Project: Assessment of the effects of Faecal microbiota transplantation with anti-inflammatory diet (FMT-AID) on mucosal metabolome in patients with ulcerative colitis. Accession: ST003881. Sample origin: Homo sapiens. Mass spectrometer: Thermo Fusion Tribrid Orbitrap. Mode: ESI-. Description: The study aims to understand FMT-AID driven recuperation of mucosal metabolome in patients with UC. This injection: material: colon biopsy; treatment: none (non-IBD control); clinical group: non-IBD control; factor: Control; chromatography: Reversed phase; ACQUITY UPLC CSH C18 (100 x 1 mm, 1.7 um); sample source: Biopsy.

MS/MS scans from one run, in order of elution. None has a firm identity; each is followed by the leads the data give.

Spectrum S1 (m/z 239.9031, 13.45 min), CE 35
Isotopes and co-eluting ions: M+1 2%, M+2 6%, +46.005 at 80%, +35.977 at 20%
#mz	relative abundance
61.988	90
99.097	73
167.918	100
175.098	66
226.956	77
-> Best ion formula, uncertain: C6HCl3NO3-. A better scan would help confirm this. Some main peaks are unassigned, so the spectrum may be mixed.

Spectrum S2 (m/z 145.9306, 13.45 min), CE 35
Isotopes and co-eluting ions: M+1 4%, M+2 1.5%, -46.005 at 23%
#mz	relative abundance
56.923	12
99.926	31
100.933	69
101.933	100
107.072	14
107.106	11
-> Reads as inorganic or metal-containing ion.

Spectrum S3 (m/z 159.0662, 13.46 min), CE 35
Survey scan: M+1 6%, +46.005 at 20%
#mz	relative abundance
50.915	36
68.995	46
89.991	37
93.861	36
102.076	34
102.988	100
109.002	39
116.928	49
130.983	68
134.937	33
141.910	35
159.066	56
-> The ion is C7H11O4-. A better scan would help confirm this. Some main peaks are unassigned, so the spectrum may be mixed.

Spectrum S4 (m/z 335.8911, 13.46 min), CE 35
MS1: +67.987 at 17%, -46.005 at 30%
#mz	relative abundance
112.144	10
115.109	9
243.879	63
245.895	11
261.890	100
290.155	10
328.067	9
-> Reads as inorganic or metal-containing ion.

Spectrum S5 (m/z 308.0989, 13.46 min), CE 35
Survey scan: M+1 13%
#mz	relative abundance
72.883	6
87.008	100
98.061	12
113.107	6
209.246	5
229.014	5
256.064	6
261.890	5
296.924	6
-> [M-H]- of C11H19NO9, probably N-acetylneuraminate, CC(=O)NC1C(O)CC(O)(C(=O)O)OC1C(O)C(O)CO. A better scan would help confirm this.
Annotated peaks: 98.061 C5H8NO- | 87.008 C3H3O3-
Ranked candidates for C11H19NO9 [M-H]-: N-acetylneuraminate, CC(=O)NC1C(O)CC(O)(C(=O)O)OC1C(O)C(O)CO, p=75% | Aceneuramic acid, CC(=O)NC(C(O)CC(=O)C(=O)O)C(O)C(O)C(O)CO, p=5% | something else, p=20%

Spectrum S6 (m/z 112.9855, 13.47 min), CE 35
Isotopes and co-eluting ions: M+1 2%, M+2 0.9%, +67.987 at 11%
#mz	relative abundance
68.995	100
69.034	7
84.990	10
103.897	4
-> [M-H]- of C2HF3O2, probably Trifluoroacetic acid, O=C(O)C(F)(F)F. Class: Carboxylic acids and derivatives.
Annotated peaks: 84.990 CF3O- (CO lost) | 68.995 CF3- (CO2 lost)
Ranked candidates for C2HF3O2 [M-H]-: Trifluoroacetic acid, O=C(O)C(F)(F)F, p=81% | something else, p=19%

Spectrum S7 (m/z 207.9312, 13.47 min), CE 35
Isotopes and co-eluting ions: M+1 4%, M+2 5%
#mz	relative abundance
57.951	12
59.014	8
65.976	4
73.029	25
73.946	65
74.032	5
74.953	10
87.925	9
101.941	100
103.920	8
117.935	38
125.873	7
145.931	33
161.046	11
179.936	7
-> Reads as inorganic or metal-containing ion.

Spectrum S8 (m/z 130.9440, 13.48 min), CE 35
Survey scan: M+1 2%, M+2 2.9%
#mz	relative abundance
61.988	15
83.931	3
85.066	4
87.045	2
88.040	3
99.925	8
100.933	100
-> Reads as inorganic or metal-containing ion.

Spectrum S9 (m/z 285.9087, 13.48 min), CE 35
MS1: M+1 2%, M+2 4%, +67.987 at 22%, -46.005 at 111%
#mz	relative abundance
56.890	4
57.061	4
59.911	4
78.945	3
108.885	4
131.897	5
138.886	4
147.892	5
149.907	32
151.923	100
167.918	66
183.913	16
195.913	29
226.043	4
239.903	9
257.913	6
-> Reads as inorganic or metal-containing ion.

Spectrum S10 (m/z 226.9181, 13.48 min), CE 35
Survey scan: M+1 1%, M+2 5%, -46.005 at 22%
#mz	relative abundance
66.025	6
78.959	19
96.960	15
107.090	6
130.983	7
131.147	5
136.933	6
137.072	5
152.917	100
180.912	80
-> Reads as inorganic or metal-containing ion.

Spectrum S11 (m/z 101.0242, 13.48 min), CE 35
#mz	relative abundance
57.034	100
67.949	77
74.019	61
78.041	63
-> Best ion formula, uncertain: C4H5O3-. Some main peaks are unassigned, so the spectrum may be mixed. The spectrum may be mixed.

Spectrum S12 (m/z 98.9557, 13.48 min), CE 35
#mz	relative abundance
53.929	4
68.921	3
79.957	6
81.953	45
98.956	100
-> Reads as inorganic or metal-containing ion.

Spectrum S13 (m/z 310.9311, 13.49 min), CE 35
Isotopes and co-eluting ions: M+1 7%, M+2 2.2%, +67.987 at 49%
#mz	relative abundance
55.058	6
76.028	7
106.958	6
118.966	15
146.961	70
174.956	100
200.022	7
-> Reads as inorganic or metal-containing ion.

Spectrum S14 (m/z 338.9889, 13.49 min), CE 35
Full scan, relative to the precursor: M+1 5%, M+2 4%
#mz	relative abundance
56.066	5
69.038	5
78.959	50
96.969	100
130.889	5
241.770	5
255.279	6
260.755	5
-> C6H13O12P2-; most likely C6H14O12P2 as [M-H]-. No structure assigned.
Annotated peaks: 96.969 H2O4P- | 78.959 O3P-
Ranked candidates for C6H14O12P2 [M-H]-: 1,6-di-O-phosphono-fructose, O=C(COP(=O)(O)O)C(O)C(O)C(O)COP(=O)(O)O, p=16% | Fosfructose, O=P(O)(O)OCC1OC(O)(COP(=O)(O)O)C(O)C1O, p=11% | Glucose-1,6-diphosphate, O=P(O)(O)OCC1OC(OP(=O)(O)O)C(O)C(O)C1O, p=9% | Fructose 2,6-bisphosphate, O=P(O)(O)OCC1OC(CO)(OP(=O)(O)O)C(O)C1O, p=8% | Inositol 3,4-bisphosphate, O=P(O)(O)OC1C(O)C(O)C(O)C(O)C1OP(=O)(O)O, p=4% | something else, p=52%

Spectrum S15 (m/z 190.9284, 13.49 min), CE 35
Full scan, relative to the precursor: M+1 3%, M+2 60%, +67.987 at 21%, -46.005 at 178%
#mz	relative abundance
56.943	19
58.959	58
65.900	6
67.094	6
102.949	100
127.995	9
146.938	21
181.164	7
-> Reads as inorganic or metal-containing ion.

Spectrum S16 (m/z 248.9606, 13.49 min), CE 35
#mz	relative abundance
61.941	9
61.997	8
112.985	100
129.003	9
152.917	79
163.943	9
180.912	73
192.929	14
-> Reads as inorganic or metal-containing ion. A better scan would help confirm this. The spectrum may be mixed.

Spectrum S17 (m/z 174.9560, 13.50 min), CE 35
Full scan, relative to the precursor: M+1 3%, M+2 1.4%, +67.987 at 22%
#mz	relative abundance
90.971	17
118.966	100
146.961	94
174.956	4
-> Likely calcium adduct ion: CaC3H3O6-.

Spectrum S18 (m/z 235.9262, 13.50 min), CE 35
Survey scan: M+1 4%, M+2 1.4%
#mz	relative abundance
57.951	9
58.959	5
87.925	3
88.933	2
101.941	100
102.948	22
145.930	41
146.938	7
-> Reads as inorganic or metal-containing ion.

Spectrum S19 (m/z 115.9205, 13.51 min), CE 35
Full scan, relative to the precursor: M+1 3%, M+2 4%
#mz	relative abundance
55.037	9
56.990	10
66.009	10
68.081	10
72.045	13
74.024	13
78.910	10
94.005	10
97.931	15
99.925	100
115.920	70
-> Reads as inorganic or metal-containing ion. A better scan would help confirm this.
